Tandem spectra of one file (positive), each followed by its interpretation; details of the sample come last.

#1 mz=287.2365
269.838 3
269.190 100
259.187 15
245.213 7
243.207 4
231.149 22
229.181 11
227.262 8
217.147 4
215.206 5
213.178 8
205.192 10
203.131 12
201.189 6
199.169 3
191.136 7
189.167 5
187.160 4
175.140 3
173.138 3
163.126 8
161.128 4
Tentative composition C20H31O+. A better scan would help confirm this. Much of the strong signal is not assigned to this ion. Observed at 433 s.

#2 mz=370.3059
352.301 13
324.384 8
310.202 4
132.069 100 C8H8N2+•
114.044 3
90.088 7
Likely formula C20H39N3O3 ([M+H]+, ion C20H40N3O3+). Class: Carboxylic acids and derivatives. A better scan would help confirm this. Confidence 0.92. Observed at 446 s.

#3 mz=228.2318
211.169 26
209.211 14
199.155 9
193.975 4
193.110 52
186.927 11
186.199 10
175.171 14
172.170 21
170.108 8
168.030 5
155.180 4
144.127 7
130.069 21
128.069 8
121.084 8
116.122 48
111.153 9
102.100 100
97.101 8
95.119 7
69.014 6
The ion is C14H30NO+. A better scan would help confirm this. Observed at 448 s.

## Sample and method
Source: Homo sapiens
Mass spectrometer: LTQ Velos ETD
Method: LC-MS/MS lipidomics, positive mode
Clinical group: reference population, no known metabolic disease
Material: cerebrospinal fluid
Project: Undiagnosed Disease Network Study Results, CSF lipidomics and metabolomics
